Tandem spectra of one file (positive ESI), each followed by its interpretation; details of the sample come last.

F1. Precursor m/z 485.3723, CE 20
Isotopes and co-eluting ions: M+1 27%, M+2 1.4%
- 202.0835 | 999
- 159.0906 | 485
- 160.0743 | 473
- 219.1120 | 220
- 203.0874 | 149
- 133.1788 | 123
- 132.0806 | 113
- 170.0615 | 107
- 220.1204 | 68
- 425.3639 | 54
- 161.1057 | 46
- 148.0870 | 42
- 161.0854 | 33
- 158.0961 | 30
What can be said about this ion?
Composition C30H49N2O3+; not identified further. tR 3.2 min.
Assigned peaks: 219.1120 C12H15N2O2+; 170.0615 C11H8NO+; 161.1057 C10H13N2+; 160.0743 C10H10NO+; 159.0906 C10H11N2+; 132.0806 C9H10N+

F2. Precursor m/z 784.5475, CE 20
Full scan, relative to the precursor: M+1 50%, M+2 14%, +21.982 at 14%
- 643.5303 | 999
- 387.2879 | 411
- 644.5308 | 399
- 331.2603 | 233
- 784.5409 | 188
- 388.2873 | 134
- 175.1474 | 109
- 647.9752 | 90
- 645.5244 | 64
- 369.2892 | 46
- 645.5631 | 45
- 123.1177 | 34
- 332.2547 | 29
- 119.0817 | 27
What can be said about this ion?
Ion C43H79NO9P+, likely [M+H]+ of C43H78NO9P; structure open. tR 3.2 min.
Assigned peaks: 784.5409 C43H79NO9P+ (precursor); 643.5303 C41H71O5+ loss of C2H8NO4P; 388.2873 C24H38NO3+; 387.2879 C25H39O3+; 331.2603 C22H35O2+; 175.1474 C13H19+

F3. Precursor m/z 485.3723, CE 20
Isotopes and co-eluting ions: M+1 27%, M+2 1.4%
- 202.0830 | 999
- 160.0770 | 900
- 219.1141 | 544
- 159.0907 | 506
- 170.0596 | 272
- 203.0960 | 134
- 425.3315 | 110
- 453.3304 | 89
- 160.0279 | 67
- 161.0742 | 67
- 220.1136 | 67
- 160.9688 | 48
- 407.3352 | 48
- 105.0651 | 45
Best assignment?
Composition C30H49N2O3+; not identified further. Class: Carboxylic acids and derivatives. tR 3.2 min.
Assigned peaks: 407.3352 C29H43O+ loss of CH6N2O2; 220.1136 C16H14N+; 219.1141 C12H15N2O2+; 170.0596 C11H8NO+; 160.0770 C10H10NO+; 159.0907 C10H11N2+; 105.0651 C3H9N2O2+

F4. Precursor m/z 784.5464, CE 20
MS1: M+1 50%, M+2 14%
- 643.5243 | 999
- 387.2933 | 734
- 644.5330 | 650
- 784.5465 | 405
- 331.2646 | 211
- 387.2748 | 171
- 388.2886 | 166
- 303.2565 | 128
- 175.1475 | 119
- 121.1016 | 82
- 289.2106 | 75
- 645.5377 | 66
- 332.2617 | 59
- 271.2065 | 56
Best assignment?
Ion C43H79NO9P+, likely [M+H]+ of C43H78NO9P; structure open. tR 3.2 min.
Assigned peaks: 784.5465 C43H79NO9P+ (precursor); 644.5330 C37H75NO5P+ loss of C6H4O4; 387.2748 C21H39O6+; 331.2646 C22H35O2+; 271.2065 C19H27O+; 175.1475 C13H19+; 121.1016 C9H13+

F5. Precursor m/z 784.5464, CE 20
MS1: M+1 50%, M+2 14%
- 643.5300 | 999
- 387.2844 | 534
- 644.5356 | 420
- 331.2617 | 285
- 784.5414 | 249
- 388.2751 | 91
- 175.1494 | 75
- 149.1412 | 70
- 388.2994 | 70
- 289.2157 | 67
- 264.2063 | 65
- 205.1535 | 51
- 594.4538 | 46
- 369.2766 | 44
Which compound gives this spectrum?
Ion C43H79NO9P+, likely [M+H]+ of C43H78NO9P; structure open. A better scan would help confirm this. tR 3.2 min.
Assigned peaks: 784.5414 C43H79NO9P+ (precursor); 643.5300 C41H71O5+ loss of C2H8NO4P; 331.2617 C22H35O2+; 289.2157 C19H29O2+; 175.1494 C13H19+

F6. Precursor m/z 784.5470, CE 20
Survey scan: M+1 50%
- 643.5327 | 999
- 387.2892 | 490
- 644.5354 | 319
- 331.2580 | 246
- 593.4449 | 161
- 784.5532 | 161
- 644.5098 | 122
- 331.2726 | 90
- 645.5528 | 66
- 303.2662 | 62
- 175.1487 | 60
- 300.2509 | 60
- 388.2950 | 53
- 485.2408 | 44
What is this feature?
Tentative composition C43H79NO9P+. tR 3.3 min.
Assigned peaks: 784.5532 C43H79NO9P+ (precursor); 643.5327 C41H71O5+ loss of C2H8NO4P; 387.2892 C25H39O3+; 303.2662 C21H35O+; 300.2509 C17H34NO3+; 175.1487 C13H19+

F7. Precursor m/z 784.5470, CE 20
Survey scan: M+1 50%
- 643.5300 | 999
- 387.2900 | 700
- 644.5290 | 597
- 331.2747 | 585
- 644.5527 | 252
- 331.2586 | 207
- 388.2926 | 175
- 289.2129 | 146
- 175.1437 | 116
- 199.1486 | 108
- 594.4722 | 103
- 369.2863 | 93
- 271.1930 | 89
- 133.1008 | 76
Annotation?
Tentative composition C43H79NO9P+. tR 3.3 min.
Assigned peaks: 643.5300 C41H71O5+ loss of C2H8NO4P; 594.4722 C35H64NO6+ loss of C8H15O3P; 387.2900 C25H39O3+; 199.1486 C15H19+; 133.1008 C10H13+

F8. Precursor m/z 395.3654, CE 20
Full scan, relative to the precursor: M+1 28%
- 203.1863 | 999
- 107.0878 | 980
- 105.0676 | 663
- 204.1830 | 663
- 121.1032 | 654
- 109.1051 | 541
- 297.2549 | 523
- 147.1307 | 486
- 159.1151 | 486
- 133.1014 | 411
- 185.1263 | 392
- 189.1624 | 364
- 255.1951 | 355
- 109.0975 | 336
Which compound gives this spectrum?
Tentative composition C29H47+. May be an in-source fragment. Much of the strong signal is not assigned to this ion. tR 3.3 min.

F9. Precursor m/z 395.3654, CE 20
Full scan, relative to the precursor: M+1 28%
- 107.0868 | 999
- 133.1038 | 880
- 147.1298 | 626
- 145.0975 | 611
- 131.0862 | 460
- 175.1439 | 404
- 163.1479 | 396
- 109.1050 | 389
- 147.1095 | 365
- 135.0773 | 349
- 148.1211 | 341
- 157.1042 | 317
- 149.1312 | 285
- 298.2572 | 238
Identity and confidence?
Tentative composition C29H47+. May be an in-source fragment. Much of the strong signal is not assigned to this ion. tR 3.3 min.

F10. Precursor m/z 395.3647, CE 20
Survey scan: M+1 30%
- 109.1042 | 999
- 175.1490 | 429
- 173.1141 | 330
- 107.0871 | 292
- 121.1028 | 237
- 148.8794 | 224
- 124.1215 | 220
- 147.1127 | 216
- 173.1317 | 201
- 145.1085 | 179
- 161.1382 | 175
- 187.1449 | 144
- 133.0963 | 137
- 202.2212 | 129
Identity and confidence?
Composition C29H47+; not identified further. May be an in-source fragment. Much of the strong signal is not assigned to this ion. tR 3.3 min.

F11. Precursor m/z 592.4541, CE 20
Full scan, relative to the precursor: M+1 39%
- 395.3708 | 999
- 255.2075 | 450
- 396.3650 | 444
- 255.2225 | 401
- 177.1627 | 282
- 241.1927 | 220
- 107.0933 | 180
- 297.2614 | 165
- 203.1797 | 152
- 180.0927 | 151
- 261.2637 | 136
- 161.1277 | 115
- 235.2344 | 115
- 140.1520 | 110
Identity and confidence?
Tentative composition C35H62NO6+. tR 3.3 min.
Assigned peaks: 396.3650 C28H46N+ loss of C7H16O6; 395.3708 C29H47+ loss of C6H15NO6; 241.1927 C18H25+; 203.1797 C15H23+; 177.1627 C13H21+

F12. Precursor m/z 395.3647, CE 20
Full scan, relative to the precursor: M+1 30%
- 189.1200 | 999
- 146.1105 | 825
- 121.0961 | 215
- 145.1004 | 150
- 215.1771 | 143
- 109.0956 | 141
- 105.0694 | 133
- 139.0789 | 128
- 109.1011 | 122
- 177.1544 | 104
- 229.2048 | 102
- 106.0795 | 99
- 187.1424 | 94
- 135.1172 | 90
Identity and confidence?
Tentative composition C29H47+. May be an in-source fragment. Much of the strong signal is not assigned to this ion. tR 3.3 min.

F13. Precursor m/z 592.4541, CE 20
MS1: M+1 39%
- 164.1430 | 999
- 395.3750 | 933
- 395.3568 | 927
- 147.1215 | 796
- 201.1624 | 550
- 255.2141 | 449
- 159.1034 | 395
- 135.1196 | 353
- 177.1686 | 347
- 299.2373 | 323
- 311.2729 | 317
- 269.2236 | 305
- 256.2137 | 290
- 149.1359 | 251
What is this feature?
Tentative composition C35H62NO6+. tR 3.3 min.
Assigned peaks: 311.2729 C23H35+; 299.2373 C21H31O+; 269.2236 C20H29+; 201.1624 C15H21+; 164.1430 C11H18N+

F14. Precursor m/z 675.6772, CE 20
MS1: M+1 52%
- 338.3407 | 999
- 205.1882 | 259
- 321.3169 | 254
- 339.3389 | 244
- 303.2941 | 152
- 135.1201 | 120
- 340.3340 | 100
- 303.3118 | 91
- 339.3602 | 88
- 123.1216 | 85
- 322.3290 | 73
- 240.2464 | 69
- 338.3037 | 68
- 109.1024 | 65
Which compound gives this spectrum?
Composition C44H87N2O2+; not identified further. A better scan would help confirm this. tR 3.4 min.
Assigned peaks: 339.3602 C23H47O+; 339.3389 C21H43N2O+; 338.3407 C22H44NO+; 338.3037 C21H40NO2+; 321.3169 C22H41O+; 109.1024 C8H13+

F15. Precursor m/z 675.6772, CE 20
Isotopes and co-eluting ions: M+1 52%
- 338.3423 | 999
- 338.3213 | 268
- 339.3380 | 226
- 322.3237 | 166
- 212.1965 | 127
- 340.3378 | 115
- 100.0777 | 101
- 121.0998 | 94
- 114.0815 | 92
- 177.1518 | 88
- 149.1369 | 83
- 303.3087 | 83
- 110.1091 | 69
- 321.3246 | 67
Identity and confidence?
Composition C44H87N2O2+; not identified further. A better scan would help confirm this. tR 3.4 min.
Assigned peaks: 339.3380 C21H43N2O+; 338.3423 C22H44NO+; 321.3246 C21H41N2+; 121.0998 C9H13+

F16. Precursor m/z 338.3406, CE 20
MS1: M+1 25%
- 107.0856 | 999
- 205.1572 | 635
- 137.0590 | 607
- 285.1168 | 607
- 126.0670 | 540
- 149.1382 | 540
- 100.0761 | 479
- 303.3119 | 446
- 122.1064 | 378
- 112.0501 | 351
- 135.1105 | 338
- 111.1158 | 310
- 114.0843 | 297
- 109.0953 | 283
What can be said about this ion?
Tentative composition C22H44NO+. A better scan would help confirm this. Much of the strong signal is not assigned to this ion. tR 3.4 min.

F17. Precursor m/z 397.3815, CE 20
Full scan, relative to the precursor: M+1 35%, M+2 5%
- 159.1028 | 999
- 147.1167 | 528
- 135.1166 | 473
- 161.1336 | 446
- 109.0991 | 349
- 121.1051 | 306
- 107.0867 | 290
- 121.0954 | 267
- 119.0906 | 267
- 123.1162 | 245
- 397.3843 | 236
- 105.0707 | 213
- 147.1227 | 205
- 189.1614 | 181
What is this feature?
Tentative composition C29H49+. May be an in-source fragment. Much of the strong signal is not assigned to this ion. tR 3.4 min.

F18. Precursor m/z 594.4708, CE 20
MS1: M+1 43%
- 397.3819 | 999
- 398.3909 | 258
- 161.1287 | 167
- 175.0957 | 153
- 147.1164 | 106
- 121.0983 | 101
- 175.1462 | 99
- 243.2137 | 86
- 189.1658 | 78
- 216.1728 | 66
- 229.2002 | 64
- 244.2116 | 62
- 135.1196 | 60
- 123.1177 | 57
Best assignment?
Tentatively Daucosterol, CCC(CCC(C)C1CCC2C3CC=C4CC(OC5OC(CO)C(O)C(O)C5O)CCC4(C)C3CCC12C)C(C)C or a related isomer (C35H60O6, [M+NH4]+). Class: Steroids and steroid derivatives. tR 3.4 min.
Candidates for C35H60O6 [M+NH4]+, with the chance of each: Daucosterol, CCC(CCC(C)C1CCC2C3CC=C4CC(OC5OC(CO)C(O)C(O)C5O)CCC4(C)C3CCC12C)C(C)C (0.26); CCC(CCC(C)C1CCC2C3CC=C4CC(OC5C(O)C(O)OC(CO)C5O)CCC4(C)C3CCC12C)C(C)C (0.04); CCC(CCC(C)C1CCC2C3CC=C4C(OC5OC(CO)C(O)C(O)C5O)CCCC4(C)C3CCC12C)C(C)C (0.03); none of these (0.67)
Assigned peaks: 397.3819 C29H49+ loss of C6H15NO6; 216.1728 C15H22N+; 189.1658 C14H21+; 175.1462 C13H19+; 175.0957 C8H15O4+; 147.1164 C11H15+; 123.1177 C9H15+

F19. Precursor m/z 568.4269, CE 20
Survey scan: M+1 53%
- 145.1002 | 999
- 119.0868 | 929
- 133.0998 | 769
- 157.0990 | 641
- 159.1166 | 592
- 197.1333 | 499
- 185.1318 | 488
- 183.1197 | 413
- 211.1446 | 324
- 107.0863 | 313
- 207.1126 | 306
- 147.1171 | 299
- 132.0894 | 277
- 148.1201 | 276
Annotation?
By mass alone: 107.0863 C8H11+. tR 3.4 min.

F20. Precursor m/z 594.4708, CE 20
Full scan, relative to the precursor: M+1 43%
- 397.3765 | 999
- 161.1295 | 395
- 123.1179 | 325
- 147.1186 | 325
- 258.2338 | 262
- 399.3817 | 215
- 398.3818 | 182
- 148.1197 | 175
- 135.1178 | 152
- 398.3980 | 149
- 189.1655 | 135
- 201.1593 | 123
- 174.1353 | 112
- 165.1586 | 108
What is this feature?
Tentative composition C35H64NO6+. tR 3.4 min.

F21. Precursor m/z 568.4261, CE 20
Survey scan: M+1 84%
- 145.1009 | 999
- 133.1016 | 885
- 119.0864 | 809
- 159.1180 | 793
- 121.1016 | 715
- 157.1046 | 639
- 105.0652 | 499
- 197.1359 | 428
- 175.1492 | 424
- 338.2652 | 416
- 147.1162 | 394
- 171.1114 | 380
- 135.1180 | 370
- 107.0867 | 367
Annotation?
By mass alone: 135.1180 C10H15+, 133.1016 C10H13+, 121.1016 C9H13+, 107.0867 C8H11+. tR 3.4 min.

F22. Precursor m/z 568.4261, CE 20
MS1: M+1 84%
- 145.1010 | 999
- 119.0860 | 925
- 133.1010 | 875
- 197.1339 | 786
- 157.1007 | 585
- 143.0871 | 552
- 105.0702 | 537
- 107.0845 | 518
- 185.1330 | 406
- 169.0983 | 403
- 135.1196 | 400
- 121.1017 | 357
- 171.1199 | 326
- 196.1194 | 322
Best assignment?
By mass alone: 121.1017 C9H13+, 119.0860 C9H11+. tR 3.5 min.

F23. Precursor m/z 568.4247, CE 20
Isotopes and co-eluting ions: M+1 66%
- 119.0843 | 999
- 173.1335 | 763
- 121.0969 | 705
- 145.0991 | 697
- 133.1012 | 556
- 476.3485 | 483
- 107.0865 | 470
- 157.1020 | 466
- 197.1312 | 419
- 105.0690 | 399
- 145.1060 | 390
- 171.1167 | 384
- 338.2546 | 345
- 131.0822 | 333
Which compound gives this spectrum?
By mass alone: 107.0865 C8H11+. tR 3.5 min.

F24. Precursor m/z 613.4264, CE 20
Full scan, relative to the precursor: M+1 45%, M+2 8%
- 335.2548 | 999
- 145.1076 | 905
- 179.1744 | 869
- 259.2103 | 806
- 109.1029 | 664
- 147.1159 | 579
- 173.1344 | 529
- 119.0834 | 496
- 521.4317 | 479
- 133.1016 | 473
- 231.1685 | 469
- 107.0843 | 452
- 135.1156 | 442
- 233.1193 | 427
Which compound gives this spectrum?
By mass alone: 133.1016 C10H13+, 109.1029 C8H13+. tR 3.5 min.

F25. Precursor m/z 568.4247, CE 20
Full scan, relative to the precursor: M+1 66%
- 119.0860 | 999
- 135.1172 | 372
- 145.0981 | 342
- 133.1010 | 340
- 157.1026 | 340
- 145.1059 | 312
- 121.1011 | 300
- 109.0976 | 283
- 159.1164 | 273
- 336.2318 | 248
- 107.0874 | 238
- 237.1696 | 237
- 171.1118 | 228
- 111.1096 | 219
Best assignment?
By mass alone: 119.0860 C9H11+, 107.0874 C8H11+. tR 3.5 min.

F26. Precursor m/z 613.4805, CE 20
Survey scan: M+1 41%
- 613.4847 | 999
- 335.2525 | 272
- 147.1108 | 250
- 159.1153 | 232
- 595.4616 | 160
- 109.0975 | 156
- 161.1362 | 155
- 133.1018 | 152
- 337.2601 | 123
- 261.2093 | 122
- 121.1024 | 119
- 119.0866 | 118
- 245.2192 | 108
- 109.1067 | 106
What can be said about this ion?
Tentative composition C39H65O5+. The call may need more than this one scan. tR 3.5 min.

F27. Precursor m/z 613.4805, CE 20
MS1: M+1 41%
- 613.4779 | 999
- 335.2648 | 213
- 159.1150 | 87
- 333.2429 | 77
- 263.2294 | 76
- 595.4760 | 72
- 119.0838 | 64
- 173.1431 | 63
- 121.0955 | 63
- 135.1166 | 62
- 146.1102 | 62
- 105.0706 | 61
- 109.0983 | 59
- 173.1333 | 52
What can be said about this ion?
Tentative composition C39H65O5+. tR 3.5 min.

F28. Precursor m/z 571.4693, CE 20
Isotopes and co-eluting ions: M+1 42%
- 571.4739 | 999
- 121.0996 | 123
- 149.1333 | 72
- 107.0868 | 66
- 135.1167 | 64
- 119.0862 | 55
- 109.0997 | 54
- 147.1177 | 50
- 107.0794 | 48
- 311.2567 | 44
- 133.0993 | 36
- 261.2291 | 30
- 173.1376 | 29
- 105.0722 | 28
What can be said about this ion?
Tentative composition C37H63O4+. tR 3.6 min.
Assigned peaks: 571.4739 C37H63O4+ (precursor); 311.2567 C19H35O3+; 149.1333 C11H17+; 147.1177 C11H15+; 135.1167 C10H15+; 121.0996 C9H13+; 119.0862 C9H11+; 109.0997 C8H13+; 107.0868 C8H11+

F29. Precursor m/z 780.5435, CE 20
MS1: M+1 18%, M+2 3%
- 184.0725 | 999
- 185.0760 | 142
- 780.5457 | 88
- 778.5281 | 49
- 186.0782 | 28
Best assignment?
Likely the lipid PC 36:6 (C44H76NO8P, [M+H]+). The selected precursor is its M+2 isotope peak. tR 3.6 min.

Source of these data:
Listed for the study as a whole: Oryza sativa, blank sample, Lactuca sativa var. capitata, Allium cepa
Mass spectrometer: Waters Xevo G2 Q-Tof
This injection: tissue: leaf, stem; organism: Glebionis coronaria; growth med: soil (promix and vermiculite)
Project: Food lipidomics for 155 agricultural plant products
